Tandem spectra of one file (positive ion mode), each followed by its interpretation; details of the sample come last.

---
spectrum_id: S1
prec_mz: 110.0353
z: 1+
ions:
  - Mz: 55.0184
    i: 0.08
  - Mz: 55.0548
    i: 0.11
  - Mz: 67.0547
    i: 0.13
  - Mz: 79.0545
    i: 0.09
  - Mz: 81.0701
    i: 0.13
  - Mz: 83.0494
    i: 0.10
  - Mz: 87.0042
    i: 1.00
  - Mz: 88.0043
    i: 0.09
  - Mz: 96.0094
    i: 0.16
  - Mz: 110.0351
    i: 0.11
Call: Ion formula probably C4H4N3O+. Possibly formed in the source. Much of the strong signal is not assigned to this ion. tR 0.6 min.

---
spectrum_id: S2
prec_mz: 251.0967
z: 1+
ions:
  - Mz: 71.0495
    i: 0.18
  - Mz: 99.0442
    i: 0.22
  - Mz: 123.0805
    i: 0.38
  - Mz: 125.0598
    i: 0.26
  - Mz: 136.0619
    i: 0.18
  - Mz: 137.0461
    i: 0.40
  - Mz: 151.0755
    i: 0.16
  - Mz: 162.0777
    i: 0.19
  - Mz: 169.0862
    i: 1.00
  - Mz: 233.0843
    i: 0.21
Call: By mass alone: 71.0495 C4H7O+. tR 0.7 min.

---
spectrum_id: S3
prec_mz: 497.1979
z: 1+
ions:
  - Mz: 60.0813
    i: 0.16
    assignment: "C3H10N+"
  - Mz: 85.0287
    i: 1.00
    assignment: "C4H5O2+"
  - Mz: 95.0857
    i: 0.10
    assignment: "C7H11+"
  - Mz: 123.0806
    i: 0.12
    assignment: "C8H11O+"
  - Mz: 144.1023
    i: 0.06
    assignment: "C7H14NO2+"
  - Mz: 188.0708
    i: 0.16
    assignment: "C11H10NO2+"
  - Mz: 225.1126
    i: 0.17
    assignment: "C12H17O4+"
  - Mz: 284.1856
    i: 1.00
    assignment: "C15H26NO4+"
  - Mz: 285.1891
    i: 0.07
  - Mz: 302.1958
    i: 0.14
    assignment: "C15H28NO5+"
Call: Ion formula probably C19H33N2O13+. tR 1.2 min.

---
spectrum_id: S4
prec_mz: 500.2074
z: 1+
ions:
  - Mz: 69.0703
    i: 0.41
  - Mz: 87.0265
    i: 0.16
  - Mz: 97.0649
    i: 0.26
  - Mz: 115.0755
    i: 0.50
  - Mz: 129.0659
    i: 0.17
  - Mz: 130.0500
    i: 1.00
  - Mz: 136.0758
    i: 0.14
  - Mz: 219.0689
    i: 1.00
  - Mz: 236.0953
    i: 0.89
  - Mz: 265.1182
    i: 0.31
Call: By mass alone: 130.0500 C5H8NO3+, 129.0659 C5H9N2O2+, 69.0703 C5H9+. tR 1.6 min.

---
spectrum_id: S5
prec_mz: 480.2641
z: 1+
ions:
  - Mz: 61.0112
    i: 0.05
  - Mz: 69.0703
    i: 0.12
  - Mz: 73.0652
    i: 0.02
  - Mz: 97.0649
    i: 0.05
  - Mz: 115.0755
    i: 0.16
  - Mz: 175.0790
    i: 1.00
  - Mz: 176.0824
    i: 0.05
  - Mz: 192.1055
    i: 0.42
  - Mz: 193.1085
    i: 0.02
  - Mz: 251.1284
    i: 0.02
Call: By mass alone: 69.0703 C5H9+. tR 1.9 min.

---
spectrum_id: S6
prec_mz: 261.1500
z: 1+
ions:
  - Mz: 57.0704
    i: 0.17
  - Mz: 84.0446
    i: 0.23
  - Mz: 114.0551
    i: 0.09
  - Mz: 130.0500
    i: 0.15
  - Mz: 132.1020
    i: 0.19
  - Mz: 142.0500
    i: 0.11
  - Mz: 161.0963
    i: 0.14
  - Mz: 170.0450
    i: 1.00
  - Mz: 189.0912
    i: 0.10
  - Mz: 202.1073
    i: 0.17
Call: By mass alone: 57.0704 C4H9+. tR 1.9 min.

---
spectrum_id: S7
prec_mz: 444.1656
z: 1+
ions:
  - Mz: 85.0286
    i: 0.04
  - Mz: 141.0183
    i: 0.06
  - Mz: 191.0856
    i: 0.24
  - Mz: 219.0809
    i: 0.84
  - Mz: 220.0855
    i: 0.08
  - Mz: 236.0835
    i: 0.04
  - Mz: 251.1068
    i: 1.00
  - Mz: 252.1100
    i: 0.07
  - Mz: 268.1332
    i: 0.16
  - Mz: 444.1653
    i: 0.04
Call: Tentative formulas, best first: C15H30N3O10S+ 0.15. Mass differences fit C6H8O6 to 268.1332. tR 1.9 min.

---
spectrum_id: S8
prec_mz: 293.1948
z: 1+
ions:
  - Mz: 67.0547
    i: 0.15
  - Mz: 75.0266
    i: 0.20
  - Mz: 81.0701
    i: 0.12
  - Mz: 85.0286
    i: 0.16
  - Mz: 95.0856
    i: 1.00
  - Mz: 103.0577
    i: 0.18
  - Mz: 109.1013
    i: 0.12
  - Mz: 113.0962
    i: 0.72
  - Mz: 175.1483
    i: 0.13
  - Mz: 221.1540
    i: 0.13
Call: Tentative formulas, best first: C14H29O6+ 0.23. By mass alone: 109.1013 C8H13+, 95.0856 C7H11+, 85.0286 C4H5O2+, 81.0701 C6H9+, 67.0547 C5H7+. tR 2.1 min.

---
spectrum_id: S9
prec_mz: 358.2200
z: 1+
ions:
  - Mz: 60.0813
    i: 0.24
    assignment: "C3H10N+"
  - Mz: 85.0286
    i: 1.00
    assignment: "C4H5O2+"
  - Mz: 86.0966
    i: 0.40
    assignment: "C5H12N+"
  - Mz: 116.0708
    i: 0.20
    assignment: "C5H10NO2+"
  - Mz: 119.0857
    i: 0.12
    assignment: "C9H11+"
  - Mz: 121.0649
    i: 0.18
    assignment: "C8H9O+"
  - Mz: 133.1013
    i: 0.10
    assignment: "C10H13+"
  - Mz: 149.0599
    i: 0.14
    assignment: "C9H9O2+"
  - Mz: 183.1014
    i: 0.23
    assignment: "C10H15O3+"
  - Mz: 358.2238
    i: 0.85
    assignment: "C18H32NO6+ precursor"
Call: Likely formula C18H31NO6 ([M+H]+, ion C18H32NO6+). Class: Fatty Acyls. tR 2.2 min.

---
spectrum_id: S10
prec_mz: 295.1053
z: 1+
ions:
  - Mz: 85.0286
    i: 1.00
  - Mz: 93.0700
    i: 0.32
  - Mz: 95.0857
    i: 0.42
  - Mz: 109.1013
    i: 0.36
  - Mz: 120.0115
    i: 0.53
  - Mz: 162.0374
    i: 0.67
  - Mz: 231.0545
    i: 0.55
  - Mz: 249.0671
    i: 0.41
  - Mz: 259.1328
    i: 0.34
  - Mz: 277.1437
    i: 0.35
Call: By mass alone: 109.1013 C8H13+, 95.0857 C7H11+, 93.0700 C7H9+, 85.0286 C4H5O2+. tR 2.3 min.

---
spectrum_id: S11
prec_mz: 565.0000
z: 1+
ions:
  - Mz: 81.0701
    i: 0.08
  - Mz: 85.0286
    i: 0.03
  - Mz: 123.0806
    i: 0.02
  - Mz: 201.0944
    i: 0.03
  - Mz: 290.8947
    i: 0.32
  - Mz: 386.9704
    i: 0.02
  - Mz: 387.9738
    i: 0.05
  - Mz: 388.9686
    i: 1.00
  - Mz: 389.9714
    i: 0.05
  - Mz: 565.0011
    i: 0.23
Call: Mass differences fit C6H8O6 to 388.9686. By mass alone: 81.0701 C6H9+. tR 2.4 min.

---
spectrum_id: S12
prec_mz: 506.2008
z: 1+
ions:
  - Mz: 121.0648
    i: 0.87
    assignment: "C8H9O+"
  - Mz: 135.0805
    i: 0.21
    assignment: "C9H11O+"
  - Mz: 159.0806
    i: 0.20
    assignment: "C11H11O+"
  - Mz: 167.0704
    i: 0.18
    assignment: "C9H11O3+"
  - Mz: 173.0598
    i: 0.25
    assignment: "C11H9O2+"
  - Mz: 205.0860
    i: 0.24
    assignment: "C12H13O3+"
  - Mz: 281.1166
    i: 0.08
    assignment: "C18H17O3+"
  - Mz: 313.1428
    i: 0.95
    assignment: "C19H21O4+"
  - Mz: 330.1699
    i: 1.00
    assignment: "C19H24NO4+"
  - Mz: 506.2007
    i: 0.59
    assignment: "C25H32NO10+ precursor"
Call: Ion formula probably C25H32NO10+. tR 2.5 min.

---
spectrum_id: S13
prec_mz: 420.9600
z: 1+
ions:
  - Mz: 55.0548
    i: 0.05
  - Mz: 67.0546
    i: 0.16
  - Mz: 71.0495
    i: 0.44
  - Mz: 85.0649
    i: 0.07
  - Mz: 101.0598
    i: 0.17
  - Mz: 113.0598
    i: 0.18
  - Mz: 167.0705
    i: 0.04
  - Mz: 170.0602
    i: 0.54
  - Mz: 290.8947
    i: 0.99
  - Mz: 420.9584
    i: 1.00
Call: By mass alone: 71.0495 C4H7O+, 67.0546 C5H7+, 55.0548 C4H7+. tR 2.5 min.

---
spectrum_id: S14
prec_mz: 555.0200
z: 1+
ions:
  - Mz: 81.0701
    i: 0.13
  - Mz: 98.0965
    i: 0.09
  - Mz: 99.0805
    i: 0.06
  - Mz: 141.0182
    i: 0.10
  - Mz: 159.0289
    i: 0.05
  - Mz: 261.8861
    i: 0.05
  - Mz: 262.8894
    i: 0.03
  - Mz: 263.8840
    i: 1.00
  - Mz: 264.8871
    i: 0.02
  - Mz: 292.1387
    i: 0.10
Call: By mass alone: 98.0965 C6H12N+, 81.0701 C6H9+. tR 2.5 min.

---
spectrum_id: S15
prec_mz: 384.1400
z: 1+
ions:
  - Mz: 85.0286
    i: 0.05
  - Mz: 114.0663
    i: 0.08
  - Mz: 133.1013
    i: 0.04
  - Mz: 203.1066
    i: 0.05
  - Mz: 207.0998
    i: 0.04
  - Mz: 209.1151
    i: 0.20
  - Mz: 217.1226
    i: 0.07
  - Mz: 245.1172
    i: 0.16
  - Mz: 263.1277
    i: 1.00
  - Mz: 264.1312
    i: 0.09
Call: Tentative formulas, best first: C16H22N3O8+ 0.26. By mass alone: 85.0286 C4H5O2+. tR 2.6 min.

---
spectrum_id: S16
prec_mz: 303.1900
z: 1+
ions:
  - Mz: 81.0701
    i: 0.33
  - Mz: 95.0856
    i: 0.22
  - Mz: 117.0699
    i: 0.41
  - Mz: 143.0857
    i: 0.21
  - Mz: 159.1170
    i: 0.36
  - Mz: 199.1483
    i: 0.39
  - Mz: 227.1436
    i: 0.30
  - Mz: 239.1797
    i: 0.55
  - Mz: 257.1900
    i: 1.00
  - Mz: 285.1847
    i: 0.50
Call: By mass alone: 159.1170 C12H15+, 143.0857 C11H11+, 117.0699 C9H9+, 95.0856 C7H11+, 81.0701 C6H9+. tR 3.0 min.

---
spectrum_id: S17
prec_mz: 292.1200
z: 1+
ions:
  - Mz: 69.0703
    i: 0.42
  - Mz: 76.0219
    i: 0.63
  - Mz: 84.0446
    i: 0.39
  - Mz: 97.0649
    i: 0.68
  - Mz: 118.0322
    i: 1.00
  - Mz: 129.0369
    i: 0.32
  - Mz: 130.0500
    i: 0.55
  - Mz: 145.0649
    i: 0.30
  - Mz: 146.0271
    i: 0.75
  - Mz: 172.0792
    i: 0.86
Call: Tentative formulas, best first: C12H22NO5S+ 0.56. Top candidate: [M+H]+ of C12H21NO5S. Assuming C12H22NO5S+: fragments: 172.0792 C8H14NOS+, 146.0271 C5H8NO2S+, 145.0649 C10H9O+, 130.0500 C5H8NO3+, 129.0369 C6H9OS+, 118.0322 C4H8NOS+, 97.0649 C6H9O+, 84.0446 C4H6NO+, 76.0219 C2H6NS+, 69.0703 C5H9+. tR 3.1 min.

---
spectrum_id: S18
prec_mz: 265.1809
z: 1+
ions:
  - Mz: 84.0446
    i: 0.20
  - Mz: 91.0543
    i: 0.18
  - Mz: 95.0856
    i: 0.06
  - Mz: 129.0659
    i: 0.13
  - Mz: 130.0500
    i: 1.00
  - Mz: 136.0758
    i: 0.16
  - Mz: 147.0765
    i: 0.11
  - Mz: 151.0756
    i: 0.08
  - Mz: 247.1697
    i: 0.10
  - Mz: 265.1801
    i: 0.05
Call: Ion formula probably C16H25O3+. Much of the strong signal is not assigned to this ion. tR 3.2 min.

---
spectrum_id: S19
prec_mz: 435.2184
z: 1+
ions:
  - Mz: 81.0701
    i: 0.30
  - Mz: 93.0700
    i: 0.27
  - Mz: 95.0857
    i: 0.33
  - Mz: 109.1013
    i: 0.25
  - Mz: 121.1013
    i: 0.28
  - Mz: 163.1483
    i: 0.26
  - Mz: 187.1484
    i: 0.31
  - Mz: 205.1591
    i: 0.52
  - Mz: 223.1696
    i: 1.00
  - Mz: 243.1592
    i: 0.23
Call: Tentative formulas, best first: C27H31O5+ 0.17. By mass alone: 163.1483 C12H19+, 121.1013 C9H13+, 109.1013 C8H13+, 95.0857 C7H11+, 93.0700 C7H9+, 81.0701 C6H9+. tR 3.3 min.

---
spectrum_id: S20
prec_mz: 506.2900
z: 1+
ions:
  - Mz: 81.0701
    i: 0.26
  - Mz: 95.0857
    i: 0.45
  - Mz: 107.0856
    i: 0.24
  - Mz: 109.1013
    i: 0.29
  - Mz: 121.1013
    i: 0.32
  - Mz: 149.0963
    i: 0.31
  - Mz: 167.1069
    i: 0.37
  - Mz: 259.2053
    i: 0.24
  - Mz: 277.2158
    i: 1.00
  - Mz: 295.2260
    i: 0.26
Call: Tentative formulas, best first: C31H40NO5+ 0.70. Assuming C31H40NO5+: peaks explained: 295.2260 C18H31O3+, 277.2158 C18H29O2+, 259.2053 C18H27O+, 167.1069 C10H15O2+, 149.0963 C10H13O+, 121.1013 C9H13+, 109.1013 C8H13+, 107.0856 C8H11+, 95.0857 C7H11+, 81.0701 C6H9+. tR 3.3 min.

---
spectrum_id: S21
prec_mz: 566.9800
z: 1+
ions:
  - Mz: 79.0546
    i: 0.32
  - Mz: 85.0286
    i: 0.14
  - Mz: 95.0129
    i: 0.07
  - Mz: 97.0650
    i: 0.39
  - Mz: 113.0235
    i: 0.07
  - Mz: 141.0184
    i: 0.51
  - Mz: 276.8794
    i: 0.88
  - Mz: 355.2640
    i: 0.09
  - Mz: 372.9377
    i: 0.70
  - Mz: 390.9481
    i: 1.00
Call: Mass differences fit C6H8O6 to 390.9481. By mass alone: 113.0235 C5H5O3+, 95.0129 C5H3O2+, 85.0286 C4H5O2+, 79.0546 C6H7+. tR 3.5 min.

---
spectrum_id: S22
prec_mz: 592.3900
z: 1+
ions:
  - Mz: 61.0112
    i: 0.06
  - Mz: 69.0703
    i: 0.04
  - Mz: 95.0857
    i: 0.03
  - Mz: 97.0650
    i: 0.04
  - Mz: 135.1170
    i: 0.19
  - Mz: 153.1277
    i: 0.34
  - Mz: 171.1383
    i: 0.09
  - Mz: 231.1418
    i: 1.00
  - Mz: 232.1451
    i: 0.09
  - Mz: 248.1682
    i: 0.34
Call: By mass alone: 153.1277 C10H17O+, 135.1170 C10H15+. tR 3.6 min.

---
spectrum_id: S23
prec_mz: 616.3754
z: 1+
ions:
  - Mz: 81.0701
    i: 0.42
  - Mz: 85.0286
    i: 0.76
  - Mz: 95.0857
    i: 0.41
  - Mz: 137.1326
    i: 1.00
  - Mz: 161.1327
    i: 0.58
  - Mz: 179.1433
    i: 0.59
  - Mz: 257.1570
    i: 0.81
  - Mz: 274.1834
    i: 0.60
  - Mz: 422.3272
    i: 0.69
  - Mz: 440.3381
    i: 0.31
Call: By mass alone: 161.1327 C12H17+, 137.1326 C10H17+, 95.0857 C7H11+, 85.0286 C4H5O2+, 81.0701 C6H9+. tR 4.0 min.

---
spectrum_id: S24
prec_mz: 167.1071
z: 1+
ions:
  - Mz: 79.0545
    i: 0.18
    assignment: "C6H7+ (C4H8O2 lost)"
  - Mz: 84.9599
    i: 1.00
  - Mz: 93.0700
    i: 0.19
    assignment: "C7H9+ (C3H6O2 lost)"
  - Mz: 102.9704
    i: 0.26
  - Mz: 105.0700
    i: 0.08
    assignment: "C8H9+ (C2H6O2 lost)"
  - Mz: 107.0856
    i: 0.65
    assignment: "C8H11+ (C2H4O2 lost)"
  - Mz: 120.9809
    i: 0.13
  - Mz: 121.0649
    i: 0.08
    assignment: "C8H9O+ (C2H6O lost)"
  - Mz: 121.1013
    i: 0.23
    assignment: "C9H13+ (CH2O2 lost)"
  - Mz: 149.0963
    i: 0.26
    assignment: "C10H13O+ (H2O lost)"
Call: Likely formula C10H14O2 ([M+H]+, ion C10H15O2+). tR 4.2 min.

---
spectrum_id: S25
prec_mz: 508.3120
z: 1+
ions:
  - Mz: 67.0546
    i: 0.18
    assignment: "C5H7+"
  - Mz: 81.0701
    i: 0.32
    assignment: "C6H9+"
  - Mz: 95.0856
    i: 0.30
    assignment: "C7H11+"
  - Mz: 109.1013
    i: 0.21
    assignment: "C8H13+"
  - Mz: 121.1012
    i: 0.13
    assignment: "C9H13+"
  - Mz: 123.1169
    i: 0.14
    assignment: "C9H15+"
  - Mz: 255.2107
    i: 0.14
    assignment: "C19H27+"
  - Mz: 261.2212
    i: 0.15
    assignment: "C18H29O+"
  - Mz: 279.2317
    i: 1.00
    assignment: "C18H31O2+"
  - Mz: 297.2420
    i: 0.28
    assignment: "C18H33O3+"
Call: Likely formula C24H42O10 ([M+NH4]+, ion C24H46NO10+). Class: Fatty Acyls. This scan alone may not settle the call. tR 4.2 min.
Ranked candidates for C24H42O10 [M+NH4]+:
- 12-Hydroxy-13-O-glucuronoside-octadec-9Z-enoate, CCCCCC(O)C(CC=CCCCCCCCC(=O)O)OC1OC(C(=O)O)C(O)C(O)C1O, p=0.10
- 12-O-Glucuronoside-13-hydroxyoctadec-9Z-enoate, CCCCCC(OC1OC(C(=O)O)C(O)C(O)C1O)C(O)CC=CCCCCCCCC(=O)O, p=0.10
- 9-Hydroxy-10-O-glucuronoside-12Z-octadecenoate, CCCCCC=CCC(OC1OC(C(=O)O)C(O)C(O)C1O)C(O)CCCCCCCC(=O)O, p=0.05
- 10-Hydroxy-octadec-12Z-enoate-9-glucuronide, CCCCCC=CCC(O)C(CCCCCCCC(=O)O)OC1OC(C(=O)O)C(O)C(O)C1O, p=0.04
- not listed, p=0.71

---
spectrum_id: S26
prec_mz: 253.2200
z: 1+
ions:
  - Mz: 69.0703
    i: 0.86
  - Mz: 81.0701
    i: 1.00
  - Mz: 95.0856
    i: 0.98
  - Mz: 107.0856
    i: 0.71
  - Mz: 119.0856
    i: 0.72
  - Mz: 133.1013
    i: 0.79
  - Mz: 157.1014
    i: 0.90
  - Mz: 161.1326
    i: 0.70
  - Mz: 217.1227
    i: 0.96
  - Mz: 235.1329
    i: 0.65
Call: No confident match or formula. tR 4.2 min.

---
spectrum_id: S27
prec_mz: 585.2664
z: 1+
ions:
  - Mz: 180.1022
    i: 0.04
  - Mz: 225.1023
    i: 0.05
    assignment: "C14H13N2O+"
  - Mz: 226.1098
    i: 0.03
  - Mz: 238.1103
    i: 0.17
    assignment: "C15H14N2O+•"
  - Mz: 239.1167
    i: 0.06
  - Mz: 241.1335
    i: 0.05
    assignment: "C15H17N2O+"
  - Mz: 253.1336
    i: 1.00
    assignment: "C16H17N2O+"
  - Mz: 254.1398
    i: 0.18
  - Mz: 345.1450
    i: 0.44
    assignment: "C18H21N2O5+"
  - Mz: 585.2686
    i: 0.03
    assignment: "C33H37N4O6+ precursor"
Call: Likely formula C33H36N4O6 ([M+H]+, ion C33H37N4O6+). Class: Tetrapyrroles and derivatives. tR 4.9 min.
Ranked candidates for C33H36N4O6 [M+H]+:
- C=CC1=C(C)C(=Cc2[nH]c(Cc3[nH]c(C=C4NC(=O)C(C)=C4CCC(=O)O)c(CCC(=O)O)c3C)c(C)c2C=C)NC1=O, p=0.14
- C=CC1=C(C)C(=O)NC1=Cc1[nH]c(Cc2[nH]c(C=C3NC(=O)C(C)=C3CCC(=O)O)c(CCC(=O)O)c2C)c(C=C)c1C, p=0.07
- C=C=c1c(C)c(O)[nH]c1=Cc1[nH]c(Cc2[nH]c(C=c3[nH]c(O)c(C)c3=CCC(=O)O)c(CCC(=O)O)c2C)c(C)c1C=C, p=0.04
- not listed, p=0.75

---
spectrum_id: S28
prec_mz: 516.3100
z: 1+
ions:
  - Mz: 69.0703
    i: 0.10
    assignment: "C5H9+"
  - Mz: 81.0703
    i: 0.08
    assignment: "C6H9+"
  - Mz: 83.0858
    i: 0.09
    assignment: "C6H11+"
  - Mz: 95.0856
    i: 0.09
    assignment: "C7H11+"
  - Mz: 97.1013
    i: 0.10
    assignment: "C7H13+"
  - Mz: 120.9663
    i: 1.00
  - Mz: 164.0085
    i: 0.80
    assignment: "C2H8NNaO4P+"
  - Mz: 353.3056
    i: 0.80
    assignment: "C22H41O3+"
  - Mz: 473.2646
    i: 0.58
    assignment: "C22H43NaO7P+ (C2H5N lost)"
  - Mz: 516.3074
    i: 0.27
    assignment: "C24H48NNaO7P+ precursor"
Call: The ion is C24H48NNaO7P+. Class: Glycerophospholipids. tR 5.3 min.

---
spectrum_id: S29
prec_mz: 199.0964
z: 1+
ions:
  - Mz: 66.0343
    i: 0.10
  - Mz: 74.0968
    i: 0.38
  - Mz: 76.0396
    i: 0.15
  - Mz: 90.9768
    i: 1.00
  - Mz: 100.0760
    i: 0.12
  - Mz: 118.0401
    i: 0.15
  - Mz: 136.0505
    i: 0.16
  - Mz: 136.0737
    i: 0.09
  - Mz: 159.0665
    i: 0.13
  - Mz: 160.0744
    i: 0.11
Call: Ion formula probably C10H15O4+. Much of the strong signal is not assigned to this ion. tR 7.6 min.

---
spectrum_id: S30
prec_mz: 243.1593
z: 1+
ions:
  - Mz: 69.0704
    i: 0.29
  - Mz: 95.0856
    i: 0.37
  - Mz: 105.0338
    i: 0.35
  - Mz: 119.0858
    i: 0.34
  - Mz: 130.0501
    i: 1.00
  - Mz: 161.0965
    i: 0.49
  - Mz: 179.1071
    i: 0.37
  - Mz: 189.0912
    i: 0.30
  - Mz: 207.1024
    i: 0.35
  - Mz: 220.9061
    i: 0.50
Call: By mass alone: 95.0856 C7H11+, 69.0704 C5H9+. tR 8.1 min.

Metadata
Source: Homo sapiens
Acquired on: Q Exactive
Preparation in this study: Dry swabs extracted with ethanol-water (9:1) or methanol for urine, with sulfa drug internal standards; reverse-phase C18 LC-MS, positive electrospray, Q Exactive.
Material: urine
Extract: methanol
Clinical group: healthy
Method: C18 positive ESI, Q Exactive
Title: Amerindians UrbanizationGradient
Tags: feces, urine, skin, urban
